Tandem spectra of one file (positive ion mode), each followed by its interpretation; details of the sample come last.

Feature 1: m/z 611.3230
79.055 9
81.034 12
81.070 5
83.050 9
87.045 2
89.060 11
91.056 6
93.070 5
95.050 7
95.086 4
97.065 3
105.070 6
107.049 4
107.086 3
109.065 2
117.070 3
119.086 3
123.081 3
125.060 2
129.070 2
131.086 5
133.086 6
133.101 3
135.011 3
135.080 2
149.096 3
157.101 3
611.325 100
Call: Ion C26H52NaO14+, likely [M+Na]+ of C26H52O14; structure open. This ion alone may not settle the call. RT 166 s.
Peak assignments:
611.325: precursor
157.101: C12H13+
149.096: C10H13O+
135.080: C9H11O+
131.086: C10H11+
129.070: C10H9+
125.060: C7H9O2+
123.081: C8H11O+
119.086: C9H11+
117.070: C9H9+
109.065: C7H9O+
107.086: C8H11+
107.049: C7H7O+
105.070: C8H9+
97.065: C6H9O+
95.086: C7H11+
95.050: C6H7O+
93.070: C7H9+
89.060: C4H9O2+
87.045: C4H7O2+
83.050: C5H7O+
81.070: C6H9+
81.034: C5H5O+
79.055: C6H7+

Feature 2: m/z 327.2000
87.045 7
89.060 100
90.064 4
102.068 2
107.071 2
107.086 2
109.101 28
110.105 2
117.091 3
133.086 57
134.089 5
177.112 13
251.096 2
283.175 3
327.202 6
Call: [M+H]+ of C14H30O8, probably heptaethylene glycol, OCCOCCOCCOCCOCCOCCOCCO. RT 167 s.
Peak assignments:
327.202: precursor
109.101: C8H13+
89.060: C4H9O2+ from *CCOCCO
87.045: C4H7O2+
Chance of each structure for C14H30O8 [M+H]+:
heptaethylene glycol, OCCOCCOCCOCCOCCOCCOCCO 0.81
not listed 0.19

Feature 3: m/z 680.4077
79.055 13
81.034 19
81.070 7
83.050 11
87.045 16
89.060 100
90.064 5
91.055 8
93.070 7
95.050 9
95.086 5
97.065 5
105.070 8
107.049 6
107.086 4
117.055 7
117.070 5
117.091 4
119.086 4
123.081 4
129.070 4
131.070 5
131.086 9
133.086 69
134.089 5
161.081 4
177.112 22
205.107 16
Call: Low-mass fragments fit 131.086 C10H11+, 131.070 C6H11O3+, 117.055 C5H9O3+, 107.049 C7H7O+, 105.070 C8H9+, 97.065 C6H9O+, 95.086 C7H11+, 95.050 C6H7O+, 93.070 C7H9+, 91.055 C7H7+, 89.060 C4H9O2+, 87.045 C4H7O2+, 83.050 C5H7O+, 81.070 C6H9+, 81.034 C5H5O+, 79.055 C6H7+. Possible markers: 89.060 (polyethylene glycol unit). Candidate ion formulas, none certain: C29H62NO16+, score 0.13. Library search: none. RT 168 s.

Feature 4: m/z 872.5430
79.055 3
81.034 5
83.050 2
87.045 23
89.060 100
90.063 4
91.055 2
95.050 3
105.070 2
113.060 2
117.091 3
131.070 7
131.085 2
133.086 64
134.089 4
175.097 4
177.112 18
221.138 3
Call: [M+NH4]+ of C38H78O20, probably OCCOCCOCCOCCOCCOCCOCCOCCOCCOCCOCCOCCOCCOCCOCCOCCOCCOCCOCCO. RT 168 s.
Peak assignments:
175.097: C8H15O4+
131.070: C6H11O3+
89.060: C4H9O2+ from *CCOCCO
87.045: C4H7O2+
81.034: C5H5O+
Chance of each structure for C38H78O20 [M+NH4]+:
OCCOCCOCCOCCOCCOCCOCCOCCOCCOCCOCCOCCOCCOCCOCCOCCOCCOCCOCCO 0.72
not listed 0.28

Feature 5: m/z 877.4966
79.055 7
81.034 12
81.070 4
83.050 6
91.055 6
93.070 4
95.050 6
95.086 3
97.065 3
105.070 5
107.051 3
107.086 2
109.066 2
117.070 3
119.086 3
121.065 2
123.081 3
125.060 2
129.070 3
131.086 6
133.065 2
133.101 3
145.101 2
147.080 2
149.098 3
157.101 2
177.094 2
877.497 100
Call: Tentatively OCCOCCOCCOCCOCCOCCOCCOCCOCCOCCOCCOCCOCCOCCOCCOCCOCCOCCOCCO (C38H78O20, [M+Na]+). This ion alone may not settle the call. RT 168 s.
Peak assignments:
877.497: precursor
157.101: C12H13+
147.080: C10H11O+
145.101: C11H13+
133.065: C9H9O+
131.086: C10H11+
129.070: C10H9+
125.060: C7H9O2+
123.081: C8H11O+
121.065: C8H9O+
119.086: C9H11+
117.070: C9H9+
107.086: C8H11+
105.070: C8H9+
97.065: C6H9O+
95.086: C7H11+
95.050: C6H7O+
93.070: C7H9+
91.055: C7H7+
83.050: C5H7O+
81.070: C6H9+
81.034: C5H5O+
79.055: C6H7+

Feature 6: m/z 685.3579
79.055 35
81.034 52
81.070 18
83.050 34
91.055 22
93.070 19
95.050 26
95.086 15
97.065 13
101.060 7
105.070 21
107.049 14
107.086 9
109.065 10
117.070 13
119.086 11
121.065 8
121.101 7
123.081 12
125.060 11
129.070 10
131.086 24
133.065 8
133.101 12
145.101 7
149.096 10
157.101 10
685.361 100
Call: Candidate ion formulas, none certain: C38H53O11+, score 0.77. The first would be C38H52O11 as [M+H]+. Under C38H53O11+: fragments: 157.101 C12H13+, 149.096 C10H13O+, 145.101 C11H13+, 133.065 C9H9O+, 131.086 C10H11+, 129.070 C10H9+, 125.060 C7H9O2+, 123.081 C8H11O+, 121.101 C9H13+, 121.065 C8H9O+, 119.086 C9H11+, 117.070 C9H9+, 109.065 C7H9O+, 107.086 C8H11+, 107.049 C7H7O+, 105.070 C8H9+, 101.060 C5H9O2+, 97.065 C6H9O+, 95.086 C7H11+, 95.050 C6H7O+, 93.070 C7H9+, 91.055 C7H7+, 83.050 C5H7O+, 81.070 C6H9+, 81.034 C5H5O+, 79.055 C6H7+. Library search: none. RT 169 s.

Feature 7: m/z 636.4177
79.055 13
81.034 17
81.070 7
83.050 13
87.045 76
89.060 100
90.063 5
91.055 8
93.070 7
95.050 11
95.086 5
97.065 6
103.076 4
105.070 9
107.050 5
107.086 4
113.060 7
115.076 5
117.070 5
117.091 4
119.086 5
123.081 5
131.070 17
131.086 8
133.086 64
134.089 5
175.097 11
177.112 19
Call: Ion C28H62NO14+, likely [M+NH4]+ of C28H58O14; structure open. RT 169 s.
Peak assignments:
175.097: C8H15O4+
131.086: C10H11+
131.070: C6H11O3+
123.081: C8H11O+
119.086: C9H11+
117.091: C6H13O2+
117.070: C9H9+
115.076: C6H11O2+
113.060: C6H9O2+
107.086: C8H11+
107.050: C7H7O+
105.070: C8H9+
97.065: C6H9O+
95.086: C7H11+
95.050: C6H7O+
93.070: C7H9+
91.055: C7H7+
89.060: C4H9O2+
87.045: C4H7O2+
83.050: C5H7O+
81.070: C6H9+
81.034: C5H5O+
79.055: C6H7+
Chance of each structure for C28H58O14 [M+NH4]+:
CCOCCOCCOCCOCCOCCOCCOCCOCCOCCOCCOCCOCCOCCO 0.11
OCCOCCOCCOCCOCCOCCOCCCCOCCOCCOCCOCCOCCOCCO (in silico) 0.05
not listed 0.84

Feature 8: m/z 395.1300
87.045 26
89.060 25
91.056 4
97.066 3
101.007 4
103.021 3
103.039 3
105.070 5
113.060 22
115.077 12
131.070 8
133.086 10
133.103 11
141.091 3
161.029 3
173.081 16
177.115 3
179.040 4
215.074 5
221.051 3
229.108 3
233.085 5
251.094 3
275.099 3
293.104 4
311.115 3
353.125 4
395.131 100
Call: Low-mass fragments fit 113.060 C6H9O2+, 105.070 C8H9+, 103.039 C4H7O3+, 89.060 C4H9O2+, 87.045 C4H7O2+. Possible markers: 89.060 (polyethylene glycol unit). No formula scored well. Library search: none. RT 170 s.

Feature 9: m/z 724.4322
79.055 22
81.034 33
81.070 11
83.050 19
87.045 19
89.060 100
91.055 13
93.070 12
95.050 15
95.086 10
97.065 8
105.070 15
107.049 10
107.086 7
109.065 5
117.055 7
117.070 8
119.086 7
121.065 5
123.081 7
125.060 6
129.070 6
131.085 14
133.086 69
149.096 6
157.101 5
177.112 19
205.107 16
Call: Ion C31H66NO17+, likely [M+NH4]+ of C31H62O17; structure open. This scan alone may not settle the call. RT 171 s.
Peak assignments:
205.107: C9H17O5+
157.101: C12H13+
149.096: C10H13O+
131.085: C10H11+
129.070: C10H9+
125.060: C7H9O2+
123.081: C8H11O+
121.065: C8H9O+
119.086: C9H11+
117.070: C9H9+
117.055: C5H9O3+
109.065: C7H9O+
107.086: C8H11+
107.049: C7H7O+
105.070: C8H9+
97.065: C6H9O+
95.086: C7H11+
95.050: C6H7O+
93.070: C7H9+
91.055: C7H7+
89.060: C4H9O2+
87.045: C4H7O2+
83.050: C5H7O+
81.070: C6H9+
81.034: C5H5O+
79.055: C6H7+
Chance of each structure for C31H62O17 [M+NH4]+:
O=C(O)CCOCCOCCOCCOCCOCCOCCOCCOCCOCCOCCOCCOCCOCCOCCO 0.22
COC(=O)COCCOCCOCCOCCOCCOCCOCCOCCOCCOCCOCCOCCOCCOCCO 0.14
not listed 0.64

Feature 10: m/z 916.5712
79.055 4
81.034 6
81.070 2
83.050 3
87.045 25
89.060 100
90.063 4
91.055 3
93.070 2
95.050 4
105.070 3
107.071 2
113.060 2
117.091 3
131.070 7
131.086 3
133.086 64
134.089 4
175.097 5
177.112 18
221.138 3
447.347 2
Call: [M+NH4]+ of C40H82O21, probably OCCOCCOCCOCCOCCOCCOCCOCCOCCOCCOCCOCCOCCOCCOCCOCCOCCOCCOCCOCCO. Class: Organooxygen compounds. RT 171 s.
Peak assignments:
175.097: C8H15O4+
131.070: C6H11O3+
89.060: C4H9O2+ from *CCOCCO
87.045: C4H7O2+
81.034: C5H5O+
Chance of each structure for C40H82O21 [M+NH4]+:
OCCOCCOCCOCCOCCOCCOCCOCCOCCOCCOCCOCCOCCOCCOCCOCCOCCOCCOCCOCCO 0.75
not listed 0.25

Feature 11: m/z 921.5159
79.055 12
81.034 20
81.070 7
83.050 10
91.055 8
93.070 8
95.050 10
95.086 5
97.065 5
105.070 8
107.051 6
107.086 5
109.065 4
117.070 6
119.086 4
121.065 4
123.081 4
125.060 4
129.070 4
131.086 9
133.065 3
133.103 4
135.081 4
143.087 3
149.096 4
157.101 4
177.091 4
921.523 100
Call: Low-mass fragments fit 157.101 C12H13+, 135.081 C9H11O+, 131.086 C10H11+, 129.070 C10H9+, 123.081 C8H11O+, 121.065 C8H9O+, 119.086 C9H11+, 117.070 C9H9+, 109.065 C7H9O+, 107.086 C8H11+, 105.070 C8H9+, 97.065 C6H9O+, 95.086 C7H11+, 95.050 C6H7O+, 93.070 C7H9+, 91.055 C7H7+, 83.050 C5H7O+, 81.070 C6H9+, 81.034 C5H5O+, 79.055 C6H7+. Possible markers: 91.055 (benzyl or tropylium). No formula scored well. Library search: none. RT 171 s.

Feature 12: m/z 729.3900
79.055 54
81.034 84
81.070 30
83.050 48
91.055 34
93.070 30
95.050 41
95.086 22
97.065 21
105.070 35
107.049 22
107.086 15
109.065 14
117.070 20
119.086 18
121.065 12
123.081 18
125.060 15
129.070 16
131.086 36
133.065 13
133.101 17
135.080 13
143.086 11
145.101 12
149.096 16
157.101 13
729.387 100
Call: Ion formula probably C31H62NaO17+. This ion alone may not settle the call. RT 172 s.
Peak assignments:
729.387: precursor
157.101: C12H13+
149.096: C10H13O+
145.101: C11H13+
143.086: C11H11+
135.080: C9H11O+
133.065: C9H9O+
131.086: C10H11+
129.070: C10H9+
125.060: C7H9O2+
123.081: C8H11O+
121.065: C8H9O+
119.086: C9H11+
117.070: C9H9+
109.065: C7H9O+
107.086: C8H11+
107.049: C7H7O+
105.070: C8H9+
97.065: C6H9O+
95.086: C7H11+
95.050: C6H7O+
93.070: C7H9+
91.055: C7H7+
83.050: C5H7O+
81.070: C6H9+
81.034: C5H5O+
79.055: C6H7+

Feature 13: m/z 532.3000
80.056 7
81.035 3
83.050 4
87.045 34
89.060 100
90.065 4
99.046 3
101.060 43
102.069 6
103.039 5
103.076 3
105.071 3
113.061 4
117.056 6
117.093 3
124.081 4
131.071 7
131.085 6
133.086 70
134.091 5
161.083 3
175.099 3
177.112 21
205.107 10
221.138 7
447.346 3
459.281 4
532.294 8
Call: Low-mass fragments fit 131.085 C10H11+, 131.071 C6H11O3+, 101.060 C5H9O2+, 89.060 C4H9O2+, 87.045 C4H7O2+. Possible markers: 89.060 (polyethylene glycol unit). No formula scored well. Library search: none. RT 172 s.

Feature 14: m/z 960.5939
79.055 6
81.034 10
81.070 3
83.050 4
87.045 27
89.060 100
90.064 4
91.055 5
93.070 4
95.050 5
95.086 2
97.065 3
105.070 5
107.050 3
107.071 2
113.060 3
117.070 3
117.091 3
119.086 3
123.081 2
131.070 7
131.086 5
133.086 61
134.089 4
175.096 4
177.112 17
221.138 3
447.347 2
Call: [M+NH4]+ of C42H86O22, probably OCCOCCOCCOCCOCCOCCOCCOCCOCCOCCOCCOCCOCCOCCOCCOCCOCCOCCOCCOCCOCCO. This scan alone may not settle the call. RT 174 s.
Peak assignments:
175.096: C8H15O4+
131.086: C10H11+
131.070: C6H11O3+
105.070: C8H9+
95.050: C6H7O+
93.070: C7H9+
91.055: C7H7+
89.060: C4H9O2+ from *CCOCCO
87.045: C4H7O2+
83.050: C5H7O+
81.034: C5H5O+
79.055: C6H7+
Chance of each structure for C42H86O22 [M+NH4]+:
OCCOCCOCCOCCOCCOCCOCCOCCOCCOCCOCCOCCOCCOCCOCCOCCOCCOCCOCCOCCOCCO 0.72
not listed 0.28

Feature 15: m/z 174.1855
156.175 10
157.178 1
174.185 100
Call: Ion C10H24NO+, likely [M+H]+ of C10H23NO; structure open. RT 175 s.
Peak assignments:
174.185: precursor
156.175: C10H22N+ (loss of H2O)
Chance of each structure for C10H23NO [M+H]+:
1-(heptylamino)propan-2-ol, CCCCCCCNCC(C)O 0.10
not listed 0.90

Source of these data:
Organism or sample type: Homo sapiens
Mass spectrometer: Q Exactive
Study design: Skin swabs from the left hip of two human corpses were collected at multiple time points during a forensic decomposition study. The design follows days since placement and the transition before and after body rupture.
Preparation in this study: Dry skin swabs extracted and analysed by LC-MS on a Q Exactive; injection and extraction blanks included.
Time: 4 days since placement
Material: skin swab, left hip (dry swab)
Clinical group: pre rupture
Study: Swabs from Forensics Body Decomposition Project
MassIVE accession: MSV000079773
